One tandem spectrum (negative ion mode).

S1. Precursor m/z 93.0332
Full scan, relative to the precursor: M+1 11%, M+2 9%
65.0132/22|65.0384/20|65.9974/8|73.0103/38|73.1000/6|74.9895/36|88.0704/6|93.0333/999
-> Neutral losses: CO to 65.0384. Low-mass fragments fit 65.0384 C5H5-. Eluted at 5.7 min. Energy setting: 35.

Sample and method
Instrument: Q Exactive
Latitude and longitude as deposited: 48.15 N, 123.01 W
Material: marine particulate matter on filter
Setting: Puget Sound seawater, 8 m depth, summer
Method: HILIC negative mode DDA
Dose: 90 nM
Time: 96 hours
Treatment: 13C7,15N-labelled homarine
Data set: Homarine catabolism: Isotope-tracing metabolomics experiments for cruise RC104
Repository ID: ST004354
